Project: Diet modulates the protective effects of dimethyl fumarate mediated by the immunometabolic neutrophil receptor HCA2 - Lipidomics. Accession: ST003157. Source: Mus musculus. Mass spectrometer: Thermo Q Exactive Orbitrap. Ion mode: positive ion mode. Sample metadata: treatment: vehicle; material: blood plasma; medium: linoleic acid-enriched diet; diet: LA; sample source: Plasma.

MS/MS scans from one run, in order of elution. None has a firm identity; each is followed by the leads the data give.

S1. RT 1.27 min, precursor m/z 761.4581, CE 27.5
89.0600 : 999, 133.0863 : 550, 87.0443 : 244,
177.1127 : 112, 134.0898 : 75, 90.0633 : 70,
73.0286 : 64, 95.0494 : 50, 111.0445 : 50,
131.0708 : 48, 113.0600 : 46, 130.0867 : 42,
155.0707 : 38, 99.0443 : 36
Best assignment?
Fragments with one fitting formula: 89.0600 C4H9O2+, 87.0443 C4H7O2+, 73.0286 C3H5O2+. Commonly read as 89.0600 (polyethylene glycol unit), though other structures fit. Formula: undetermined. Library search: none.

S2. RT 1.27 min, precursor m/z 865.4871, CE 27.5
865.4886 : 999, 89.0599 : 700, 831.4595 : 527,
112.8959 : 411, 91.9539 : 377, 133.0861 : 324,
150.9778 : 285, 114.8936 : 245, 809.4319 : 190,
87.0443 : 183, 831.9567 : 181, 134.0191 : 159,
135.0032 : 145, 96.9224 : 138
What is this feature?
Losses from the precursor: C4H8 to 809.4319. Fragments with one fitting formula: 89.0599 C4H9O2+, 87.0443 C4H7O2+. Commonly read as 89.0599 (polyethylene glycol unit), though other structures fit. Formula: undetermined. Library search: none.

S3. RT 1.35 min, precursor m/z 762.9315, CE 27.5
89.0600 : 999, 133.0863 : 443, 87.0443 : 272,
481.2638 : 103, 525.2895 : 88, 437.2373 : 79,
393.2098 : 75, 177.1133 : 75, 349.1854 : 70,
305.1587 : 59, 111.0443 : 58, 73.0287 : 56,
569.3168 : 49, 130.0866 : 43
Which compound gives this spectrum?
Reads as multiply charged ion. Another ion of the same compound would help confirm this.

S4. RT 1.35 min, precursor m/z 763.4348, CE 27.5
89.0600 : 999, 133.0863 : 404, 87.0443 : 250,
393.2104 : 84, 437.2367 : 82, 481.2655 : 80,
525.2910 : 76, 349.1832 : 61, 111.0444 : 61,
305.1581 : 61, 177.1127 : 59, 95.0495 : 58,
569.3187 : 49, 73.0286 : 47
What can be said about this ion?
Fragments with one fitting formula: 89.0600 C4H9O2+, 87.0443 C4H7O2+. Commonly read as 89.0600 (polyethylene glycol unit), though other structures fit. Formula: undetermined. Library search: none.

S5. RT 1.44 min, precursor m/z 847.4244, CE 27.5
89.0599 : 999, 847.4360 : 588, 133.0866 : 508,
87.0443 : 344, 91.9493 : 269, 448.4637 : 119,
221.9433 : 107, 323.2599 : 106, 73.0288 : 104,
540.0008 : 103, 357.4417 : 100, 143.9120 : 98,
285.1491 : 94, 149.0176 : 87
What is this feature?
Fragments with one fitting formula: 89.0599 C4H9O2+, 87.0443 C4H7O2+, 73.0288 C3H5O2+. Commonly read as 89.0599 (polyethylene glycol unit), though other structures fit. Formula: undetermined. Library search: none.

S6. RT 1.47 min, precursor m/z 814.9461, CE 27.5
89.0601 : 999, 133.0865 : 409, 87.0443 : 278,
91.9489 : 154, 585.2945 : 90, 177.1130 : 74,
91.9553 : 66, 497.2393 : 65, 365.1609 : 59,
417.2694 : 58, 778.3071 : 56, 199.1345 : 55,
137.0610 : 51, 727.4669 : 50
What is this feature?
Fragments with one fitting formula: 89.0601 C4H9O2+, 87.0443 C4H7O2+. Commonly read as 89.0601 (polyethylene glycol unit), though other structures fit. Formula: undetermined. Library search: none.

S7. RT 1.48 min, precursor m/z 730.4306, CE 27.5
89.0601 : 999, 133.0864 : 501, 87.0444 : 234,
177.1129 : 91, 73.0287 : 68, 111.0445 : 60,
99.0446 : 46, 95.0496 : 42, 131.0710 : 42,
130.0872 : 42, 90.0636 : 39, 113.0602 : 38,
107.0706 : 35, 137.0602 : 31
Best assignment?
Fragments with one fitting formula: 89.0601 C4H9O2+, 87.0444 C4H7O2+, 73.0287 C3H5O2+. Commonly read as 89.0601 (polyethylene glycol unit), though other structures fit. Formula: undetermined. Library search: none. The spectrum may be mixed.

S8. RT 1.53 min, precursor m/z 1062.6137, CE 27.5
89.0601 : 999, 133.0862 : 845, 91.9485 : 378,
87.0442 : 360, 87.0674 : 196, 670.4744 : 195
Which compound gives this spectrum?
Fragments with one fitting formula: 89.0601 C4H9O2+, 87.0442 C4H7O2+. Commonly read as 89.0601 (polyethylene glycol unit), though other structures fit. Formula: undetermined. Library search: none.

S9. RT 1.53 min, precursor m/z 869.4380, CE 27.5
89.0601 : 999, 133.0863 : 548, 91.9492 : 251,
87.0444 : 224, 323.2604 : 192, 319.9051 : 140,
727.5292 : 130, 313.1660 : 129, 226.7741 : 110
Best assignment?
Fragments with one fitting formula: 89.0601 C4H9O2+, 87.0444 C4H7O2+. Commonly read as 89.0601 (polyethylene glycol unit), though other structures fit. Formula: undetermined. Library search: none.

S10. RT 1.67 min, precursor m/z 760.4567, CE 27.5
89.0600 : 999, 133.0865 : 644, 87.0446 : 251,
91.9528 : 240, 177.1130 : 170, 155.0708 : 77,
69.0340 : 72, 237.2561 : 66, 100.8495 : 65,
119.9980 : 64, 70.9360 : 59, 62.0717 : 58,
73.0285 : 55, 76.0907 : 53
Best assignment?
Fragments with one fitting formula: 89.0600 C4H9O2+, 87.0446 C4H7O2+, 73.0285 C3H5O2+. Commonly read as 89.0600 (polyethylene glycol unit), though other structures fit. Formula: undetermined. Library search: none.

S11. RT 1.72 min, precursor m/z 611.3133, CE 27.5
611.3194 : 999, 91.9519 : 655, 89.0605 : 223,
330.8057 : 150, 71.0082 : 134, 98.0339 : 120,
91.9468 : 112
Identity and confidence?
Fragments with one fitting formula: 98.0339 C3H4N3O+, 89.0605 C4H9O2+. Commonly read as 89.0605 (polyethylene glycol unit), though other structures fit. Formula: undetermined. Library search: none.

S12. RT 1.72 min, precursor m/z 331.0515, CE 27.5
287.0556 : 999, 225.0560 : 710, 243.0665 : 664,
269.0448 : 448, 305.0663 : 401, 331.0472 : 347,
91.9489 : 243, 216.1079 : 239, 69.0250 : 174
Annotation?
Reads as calcium adduct ion (CaC15H15O6+). The spectrum may be mixed.

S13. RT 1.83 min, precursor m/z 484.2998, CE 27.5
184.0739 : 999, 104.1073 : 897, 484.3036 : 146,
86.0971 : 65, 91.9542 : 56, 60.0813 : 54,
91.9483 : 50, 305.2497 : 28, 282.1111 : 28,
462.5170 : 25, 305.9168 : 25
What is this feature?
Tentatively the lipid LPC 14:0;O (C22H46NO8P, [M+H]+).
Peak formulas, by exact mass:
m/z 60.0813 C3H10N+
m/z 86.0971 C5H12N+
m/z 104.1073 C5H14NO+
m/z 184.0739 C5H15NO4P+
m/z 484.3036 C22H47NO8P+ precursor

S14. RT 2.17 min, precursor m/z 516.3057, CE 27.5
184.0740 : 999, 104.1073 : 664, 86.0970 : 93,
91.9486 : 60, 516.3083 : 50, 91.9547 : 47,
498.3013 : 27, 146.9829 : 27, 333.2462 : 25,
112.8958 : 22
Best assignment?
Tentatively the lipid LPC 18:4 (C26H46NO7P, [M+H]+).
Peak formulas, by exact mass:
m/z 86.0970 C5H12N+
m/z 104.1073 C5H14NO+
m/z 184.0740 C5H15NO4P+
m/z 516.3083 C26H47NO7P+ precursor

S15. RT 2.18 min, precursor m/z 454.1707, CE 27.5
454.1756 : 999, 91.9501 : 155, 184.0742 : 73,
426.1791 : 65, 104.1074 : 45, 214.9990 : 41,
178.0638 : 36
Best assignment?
Losses from the precursor: CO to 426.1791. Fragments with one fitting formula: 104.1074 C5H14NO+. Commonly read as 104.1074 (choline), though other structures fit. Formula: undetermined. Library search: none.

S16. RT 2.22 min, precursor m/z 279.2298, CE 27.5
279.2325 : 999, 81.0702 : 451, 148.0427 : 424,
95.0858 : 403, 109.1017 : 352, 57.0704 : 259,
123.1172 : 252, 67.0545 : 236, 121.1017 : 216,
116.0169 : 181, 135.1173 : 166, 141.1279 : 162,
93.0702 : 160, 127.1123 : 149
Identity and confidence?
Ion formula probably C18H31O2+.
Peak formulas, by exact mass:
m/z 57.0704 C4H9+
m/z 67.0545 C5H7+
m/z 81.0702 C6H9+
m/z 93.0702 C7H9+
m/z 95.0858 C7H11+
m/z 109.1017 C8H13+
m/z 121.1017 C9H13+
m/z 123.1172 C9H15+
m/z 127.1123 C8H15O+
m/z 135.1173 C10H15+
m/z 141.1279 C9H17O+
m/z 279.2325 C18H31O2+ precursor

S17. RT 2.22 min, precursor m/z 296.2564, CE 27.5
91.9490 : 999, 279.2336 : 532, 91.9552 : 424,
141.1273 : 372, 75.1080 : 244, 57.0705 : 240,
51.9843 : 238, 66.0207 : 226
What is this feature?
Ion formula probably C18H34NO2+. Another ion of the same compound would help confirm this. Much of the strong signal is not assigned to this ion.

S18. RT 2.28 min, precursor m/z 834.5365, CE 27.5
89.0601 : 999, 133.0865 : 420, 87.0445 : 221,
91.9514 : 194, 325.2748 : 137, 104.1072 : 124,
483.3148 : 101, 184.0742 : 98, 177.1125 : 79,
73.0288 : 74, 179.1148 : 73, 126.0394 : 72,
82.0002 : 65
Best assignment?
Fragments with one fitting formula: 104.1072 C5H14NO+, 89.0601 C4H9O2+, 87.0445 C4H7O2+, 73.0288 C3H5O2+. Commonly read as 89.0601 (polyethylene glycol unit), though other structures fit. Formula: undetermined. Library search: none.

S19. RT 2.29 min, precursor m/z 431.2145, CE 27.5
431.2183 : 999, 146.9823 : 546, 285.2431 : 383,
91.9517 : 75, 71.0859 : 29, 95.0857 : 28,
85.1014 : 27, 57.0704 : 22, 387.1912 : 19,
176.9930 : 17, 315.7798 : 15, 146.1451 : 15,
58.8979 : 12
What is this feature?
Fragments with one fitting formula: 95.0857 C7H11+, 71.0859 C5H11+. Formula: undetermined. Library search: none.

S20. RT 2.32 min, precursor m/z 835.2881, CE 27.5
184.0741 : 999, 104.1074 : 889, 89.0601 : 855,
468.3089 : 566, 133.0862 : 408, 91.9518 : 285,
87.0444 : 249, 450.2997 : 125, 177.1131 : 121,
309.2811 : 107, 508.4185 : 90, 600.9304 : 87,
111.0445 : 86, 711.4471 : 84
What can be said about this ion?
Fragments with one fitting formula: 104.1074 C5H14NO+, 89.0601 C4H9O2+, 87.0444 C4H7O2+. Commonly read as 104.1074 (choline), 89.0601 (polyethylene glycol unit), though other structures fit. Formula: undetermined. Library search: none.

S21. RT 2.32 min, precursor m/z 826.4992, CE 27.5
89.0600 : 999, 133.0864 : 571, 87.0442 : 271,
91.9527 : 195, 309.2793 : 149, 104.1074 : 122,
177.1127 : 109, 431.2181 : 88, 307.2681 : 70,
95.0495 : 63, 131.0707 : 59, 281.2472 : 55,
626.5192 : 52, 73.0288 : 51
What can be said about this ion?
Fragments with one fitting formula: 104.1074 C5H14NO+, 89.0600 C4H9O2+, 87.0442 C4H7O2+, 73.0288 C3H5O2+. Commonly read as 89.0600 (polyethylene glycol unit), though other structures fit. Formula: undetermined. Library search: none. The spectrum may be mixed.

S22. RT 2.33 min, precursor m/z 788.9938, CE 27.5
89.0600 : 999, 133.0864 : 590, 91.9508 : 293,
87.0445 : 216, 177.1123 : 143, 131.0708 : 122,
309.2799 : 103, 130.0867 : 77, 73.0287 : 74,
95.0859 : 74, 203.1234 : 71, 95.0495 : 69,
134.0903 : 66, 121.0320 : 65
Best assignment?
Fragments with one fitting formula: 95.0859 C7H11+, 89.0600 C4H9O2+, 87.0445 C4H7O2+, 73.0287 C3H5O2+. Commonly read as 89.0600 (polyethylene glycol unit), though other structures fit. Formula: undetermined. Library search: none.

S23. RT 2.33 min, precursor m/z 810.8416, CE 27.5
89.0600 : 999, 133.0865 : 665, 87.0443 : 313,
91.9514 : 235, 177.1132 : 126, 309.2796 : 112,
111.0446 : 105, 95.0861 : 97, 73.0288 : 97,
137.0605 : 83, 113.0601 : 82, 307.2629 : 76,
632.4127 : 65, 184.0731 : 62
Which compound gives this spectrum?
Fragments with one fitting formula: 95.0861 C7H11+, 89.0600 C4H9O2+, 87.0443 C4H7O2+, 73.0288 C3H5O2+. Commonly read as 89.0600 (polyethylene glycol unit), though other structures fit. Formula: undetermined. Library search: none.

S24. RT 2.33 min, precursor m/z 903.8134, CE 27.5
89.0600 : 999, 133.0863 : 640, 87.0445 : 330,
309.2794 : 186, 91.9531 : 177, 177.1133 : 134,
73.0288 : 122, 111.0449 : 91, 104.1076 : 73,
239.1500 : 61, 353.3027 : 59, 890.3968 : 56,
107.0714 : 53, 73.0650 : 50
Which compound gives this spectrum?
Fragments with one fitting formula: 104.1076 C5H14NO+, 89.0600 C4H9O2+, 87.0445 C4H7O2+, 73.0288 C3H5O2+. Commonly read as 89.0600 (polyethylene glycol unit), though other structures fit. Formula: undetermined. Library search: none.

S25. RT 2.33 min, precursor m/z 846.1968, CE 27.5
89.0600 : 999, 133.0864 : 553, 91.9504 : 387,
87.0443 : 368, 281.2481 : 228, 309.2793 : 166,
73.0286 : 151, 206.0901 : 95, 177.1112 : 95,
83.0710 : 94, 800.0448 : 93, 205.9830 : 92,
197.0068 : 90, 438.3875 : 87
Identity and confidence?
Fragments with one fitting formula: 89.0600 C4H9O2+, 87.0443 C4H7O2+, 73.0286 C3H5O2+. Commonly read as 89.0600 (polyethylene glycol unit), though other structures fit. Formula: undetermined. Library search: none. The spectrum may be mixed.

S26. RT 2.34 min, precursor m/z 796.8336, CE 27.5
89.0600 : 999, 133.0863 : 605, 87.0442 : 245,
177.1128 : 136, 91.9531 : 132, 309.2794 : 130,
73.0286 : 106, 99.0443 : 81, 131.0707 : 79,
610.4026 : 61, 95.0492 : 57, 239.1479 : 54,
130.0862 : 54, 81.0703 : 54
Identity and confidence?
Fragments with one fitting formula: 89.0600 C4H9O2+, 87.0442 C4H7O2+, 81.0703 C6H9+, 73.0286 C3H5O2+. Commonly read as 89.0600 (polyethylene glycol unit), though other structures fit. Formula: undetermined. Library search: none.

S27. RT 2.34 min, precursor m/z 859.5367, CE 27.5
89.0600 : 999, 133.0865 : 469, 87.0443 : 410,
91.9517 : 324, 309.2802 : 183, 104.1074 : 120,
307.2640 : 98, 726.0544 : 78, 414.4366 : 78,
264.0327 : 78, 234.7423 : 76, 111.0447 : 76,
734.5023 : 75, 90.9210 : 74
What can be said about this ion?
Fragments with one fitting formula: 104.1074 C5H14NO+, 89.0600 C4H9O2+, 87.0443 C4H7O2+. Commonly read as 89.0600 (polyethylene glycol unit), though other structures fit. Formula: undetermined. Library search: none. The spectrum may be mixed.

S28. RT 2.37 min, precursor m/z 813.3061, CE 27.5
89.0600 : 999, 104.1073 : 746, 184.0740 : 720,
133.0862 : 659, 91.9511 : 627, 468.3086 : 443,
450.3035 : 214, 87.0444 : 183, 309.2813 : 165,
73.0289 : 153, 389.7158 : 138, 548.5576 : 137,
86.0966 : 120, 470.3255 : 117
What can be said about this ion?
Fragments with one fitting formula: 104.1073 C5H14NO+, 89.0600 C4H9O2+, 87.0444 C4H7O2+, 86.0966 C5H12N+, 73.0289 C3H5O2+. Commonly read as 104.1073 (choline), 89.0600 (polyethylene glycol unit), though other structures fit. Formula: undetermined. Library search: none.

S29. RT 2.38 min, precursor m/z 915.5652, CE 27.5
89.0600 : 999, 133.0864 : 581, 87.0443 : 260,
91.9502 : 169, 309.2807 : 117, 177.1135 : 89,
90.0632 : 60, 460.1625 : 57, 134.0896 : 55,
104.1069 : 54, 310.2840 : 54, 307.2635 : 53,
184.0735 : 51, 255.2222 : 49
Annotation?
Fragments with one fitting formula: 104.1069 C5H14NO+, 89.0600 C4H9O2+, 87.0443 C4H7O2+. Commonly read as 89.0600 (polyethylene glycol unit), though other structures fit. Formula: undetermined. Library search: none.
